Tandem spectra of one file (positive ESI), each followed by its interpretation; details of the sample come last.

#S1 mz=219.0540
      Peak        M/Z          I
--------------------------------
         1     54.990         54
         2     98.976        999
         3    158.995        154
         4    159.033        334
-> Reads as metal adduct ion. Confidence 0.60. RT = 0.1 min

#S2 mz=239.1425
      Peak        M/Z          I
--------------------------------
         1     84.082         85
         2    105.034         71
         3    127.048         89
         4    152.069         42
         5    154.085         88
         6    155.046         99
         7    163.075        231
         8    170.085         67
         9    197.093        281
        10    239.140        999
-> No formula scored well. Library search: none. RT = 0.1 min

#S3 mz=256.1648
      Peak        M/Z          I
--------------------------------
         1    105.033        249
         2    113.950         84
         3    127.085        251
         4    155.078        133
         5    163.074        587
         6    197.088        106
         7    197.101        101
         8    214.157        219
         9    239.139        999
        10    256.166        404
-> Losses from the precursor: NH3 to 239.139. Tentative formulas, best first: C12H22N3O3+ 0.94. The first would be C12H21N3O3 as [M+H]+. Assuming C12H22N3O3+: fragment formulas: 239.139 C12H19N2O3+, 105.033 C7H5O+. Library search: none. RT = 0.1 min

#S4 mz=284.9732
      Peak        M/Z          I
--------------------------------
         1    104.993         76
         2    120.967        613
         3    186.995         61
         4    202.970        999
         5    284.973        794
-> Reads as inorganic or metal-containing ion. Confidence 0.80. RT = 0.4 min

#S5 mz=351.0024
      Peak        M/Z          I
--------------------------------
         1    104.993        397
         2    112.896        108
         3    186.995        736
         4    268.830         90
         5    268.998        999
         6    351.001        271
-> Probably not a sample metabolite as such: salt cluster ion, C8H12O8Na5+. Confidence 0.88. RT = 0.4 min

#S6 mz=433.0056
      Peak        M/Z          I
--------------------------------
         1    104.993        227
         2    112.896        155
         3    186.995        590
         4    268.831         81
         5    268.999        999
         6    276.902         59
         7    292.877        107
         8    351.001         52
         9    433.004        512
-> Probably not a sample metabolite as such: salt cluster ion, C10H15O10Na6+. Confidence 0.83. RT = 0.4 min

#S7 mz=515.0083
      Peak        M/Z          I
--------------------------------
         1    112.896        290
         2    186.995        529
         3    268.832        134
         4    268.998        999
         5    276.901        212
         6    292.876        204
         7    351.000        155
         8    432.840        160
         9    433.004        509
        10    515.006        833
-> Reads as inorganic or metal-containing ion. Confidence 0.80. RT = 0.4 min

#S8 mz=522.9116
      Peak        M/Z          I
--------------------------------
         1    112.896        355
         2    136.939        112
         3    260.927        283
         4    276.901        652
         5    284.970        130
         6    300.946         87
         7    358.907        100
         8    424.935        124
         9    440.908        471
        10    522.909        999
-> Reads as inorganic or metal-containing ion. Confidence 0.80. RT = 0.4 min

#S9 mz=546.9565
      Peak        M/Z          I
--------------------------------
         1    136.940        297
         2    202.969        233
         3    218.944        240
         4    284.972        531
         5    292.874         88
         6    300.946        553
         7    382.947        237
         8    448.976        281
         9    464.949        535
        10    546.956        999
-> Reads as inorganic or metal-containing ion. Confidence 0.80. RT = 0.4 min

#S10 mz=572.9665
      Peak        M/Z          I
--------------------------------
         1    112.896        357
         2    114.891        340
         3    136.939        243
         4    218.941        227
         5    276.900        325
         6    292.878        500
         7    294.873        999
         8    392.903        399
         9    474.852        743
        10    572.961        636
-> Reads as inorganic or metal-containing ion. Confidence 0.80. RT = 0.4 min

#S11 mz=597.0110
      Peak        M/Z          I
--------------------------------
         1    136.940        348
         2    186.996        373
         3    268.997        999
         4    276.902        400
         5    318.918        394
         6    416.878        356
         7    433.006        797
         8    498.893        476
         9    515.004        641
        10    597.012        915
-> Reads as inorganic or metal-containing ion. A better scan would help confirm this. Confidence 0.78. RT = 0.4 min

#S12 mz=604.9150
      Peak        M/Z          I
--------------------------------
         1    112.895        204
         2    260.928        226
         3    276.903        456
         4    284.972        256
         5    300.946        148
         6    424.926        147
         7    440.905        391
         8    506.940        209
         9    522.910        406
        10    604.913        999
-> Reads as inorganic or metal-containing ion. Confidence 0.80. RT = 0.4 min

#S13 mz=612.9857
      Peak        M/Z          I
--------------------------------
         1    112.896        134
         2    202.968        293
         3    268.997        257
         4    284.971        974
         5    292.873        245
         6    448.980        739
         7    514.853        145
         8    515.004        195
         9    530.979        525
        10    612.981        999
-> Reads as inorganic or metal-containing ion. Confidence 0.80. RT = 0.4 min

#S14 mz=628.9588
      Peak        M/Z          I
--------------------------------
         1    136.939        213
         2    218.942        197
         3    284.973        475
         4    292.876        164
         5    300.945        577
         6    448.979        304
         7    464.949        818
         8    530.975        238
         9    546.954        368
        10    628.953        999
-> Reads as inorganic or metal-containing ion. Confidence 0.80. RT = 0.4 min

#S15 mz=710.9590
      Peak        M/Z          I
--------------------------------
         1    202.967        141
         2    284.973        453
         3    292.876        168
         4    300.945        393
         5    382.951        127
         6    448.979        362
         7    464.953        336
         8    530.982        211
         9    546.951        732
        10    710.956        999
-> Probably not a sample metabolite as such: salt cluster ion, C14H24O18PNa7K+. Confidence 0.92. RT = 0.4 min

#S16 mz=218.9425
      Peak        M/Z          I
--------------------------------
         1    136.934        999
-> Reads as inorganic or metal-containing ion. A better scan would help confirm this. Confidence 0.66. RT = 0.4 min

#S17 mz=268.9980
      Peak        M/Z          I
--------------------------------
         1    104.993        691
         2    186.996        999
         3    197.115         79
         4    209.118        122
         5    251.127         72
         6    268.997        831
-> Probably not a sample metabolite as such: salt cluster ion, C6H9O6Na4+. Confidence 0.97. RT = 0.4 min

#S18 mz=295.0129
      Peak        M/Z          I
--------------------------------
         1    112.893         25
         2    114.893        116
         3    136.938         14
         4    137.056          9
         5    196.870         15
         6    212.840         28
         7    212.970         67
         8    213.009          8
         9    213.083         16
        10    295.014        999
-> Reads as inorganic or metal-containing ion. Confidence 0.80. RT = 0.4 min

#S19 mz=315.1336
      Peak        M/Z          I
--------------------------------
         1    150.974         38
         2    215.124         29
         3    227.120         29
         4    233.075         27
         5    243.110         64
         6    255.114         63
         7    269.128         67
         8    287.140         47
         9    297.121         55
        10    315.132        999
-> Losses from the precursor: CO to 287.140, CH2O2 to 269.128. No formula scored well. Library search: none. RT = 0.4 min

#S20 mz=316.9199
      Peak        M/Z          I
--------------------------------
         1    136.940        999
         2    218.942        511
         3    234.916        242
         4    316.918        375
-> Probably not a sample metabolite as such: salt cluster ion, C4H9O8PNaK2+. Confidence 0.97. RT = 0.4 min

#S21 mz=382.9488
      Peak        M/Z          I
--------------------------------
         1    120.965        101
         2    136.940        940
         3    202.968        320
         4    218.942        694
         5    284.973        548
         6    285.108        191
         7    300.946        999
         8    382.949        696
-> Reads as inorganic or metal-containing ion. Confidence 0.80. RT = 0.4 min

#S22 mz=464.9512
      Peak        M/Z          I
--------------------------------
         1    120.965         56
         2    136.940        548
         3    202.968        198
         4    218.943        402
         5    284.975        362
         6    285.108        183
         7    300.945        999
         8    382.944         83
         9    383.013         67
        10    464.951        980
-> Reads as inorganic or metal-containing ion. Confidence 0.80. RT = 0.4 min

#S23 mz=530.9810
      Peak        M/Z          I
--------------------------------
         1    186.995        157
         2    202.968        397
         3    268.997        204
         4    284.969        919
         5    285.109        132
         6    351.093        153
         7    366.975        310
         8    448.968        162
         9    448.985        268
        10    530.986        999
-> Reads as inorganic or metal-containing ion. Confidence 0.80. RT = 0.4 min

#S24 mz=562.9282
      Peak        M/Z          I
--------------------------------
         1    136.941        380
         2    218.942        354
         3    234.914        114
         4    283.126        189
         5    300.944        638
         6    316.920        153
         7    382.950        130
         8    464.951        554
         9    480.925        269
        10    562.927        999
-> Reads as inorganic or metal-containing ion. Confidence 0.80. RT = 0.4 min

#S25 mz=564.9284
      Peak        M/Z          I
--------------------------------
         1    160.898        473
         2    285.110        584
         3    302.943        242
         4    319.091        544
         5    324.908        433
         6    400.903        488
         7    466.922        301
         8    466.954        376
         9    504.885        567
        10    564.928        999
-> Reads as inorganic or metal-containing ion. Confidence 0.65. RT = 0.4 min

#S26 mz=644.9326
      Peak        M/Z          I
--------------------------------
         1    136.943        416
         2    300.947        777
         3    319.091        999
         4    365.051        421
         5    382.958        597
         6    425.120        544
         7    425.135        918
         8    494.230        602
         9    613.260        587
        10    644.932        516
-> Reads as inorganic or metal-containing ion. A better scan would help confirm this. Confidence 0.78. RT = 0.4 min

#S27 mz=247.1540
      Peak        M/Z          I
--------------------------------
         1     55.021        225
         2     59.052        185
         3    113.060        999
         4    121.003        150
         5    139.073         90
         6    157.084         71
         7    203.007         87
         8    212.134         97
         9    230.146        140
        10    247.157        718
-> By mass alone: 113.060 C6H9O2+. Tentative formulas, best first: C12H23O5+ 0.21. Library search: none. RT = 0.4 min

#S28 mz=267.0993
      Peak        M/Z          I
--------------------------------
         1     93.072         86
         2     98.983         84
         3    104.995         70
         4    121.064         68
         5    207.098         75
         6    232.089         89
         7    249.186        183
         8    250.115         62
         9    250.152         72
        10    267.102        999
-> No formula scored well. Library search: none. RT = 0.4 min

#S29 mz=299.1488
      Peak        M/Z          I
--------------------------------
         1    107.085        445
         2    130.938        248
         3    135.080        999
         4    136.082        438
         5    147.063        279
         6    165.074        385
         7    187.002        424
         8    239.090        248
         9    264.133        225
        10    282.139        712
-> Best ion formula, uncertain: C15H23O6+. Another ion of the same compound would help confirm this. RT = 0.5 min

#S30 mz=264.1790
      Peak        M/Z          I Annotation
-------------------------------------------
         1     55.021        175
         2     59.052        180
         3    113.060        961  C6H9O2+
         4    117.091         75 C6H13O2+
         5    131.070         77 C6H11O3+
         6    139.075         51 C8H11O2+
         7    175.132         48 C9H19O3+ loss of C3H7NO2
         8    229.143         53 C12H21O4+ loss of H2O + NH3
         9    247.154        999 C12H23O5+ loss of NH3
        10    264.182        253 C12H26NO5+ (precursor)
-> Best ion formula, uncertain: C12H26NO5+. Confidence 0.76. RT = 0.5 min

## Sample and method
Organism: Homo sapiens
Clinical group: scleroderma, high risk, normal pulmonary pressures
Material: plasma
Method: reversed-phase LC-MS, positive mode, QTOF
Treatment: rest
Dataset: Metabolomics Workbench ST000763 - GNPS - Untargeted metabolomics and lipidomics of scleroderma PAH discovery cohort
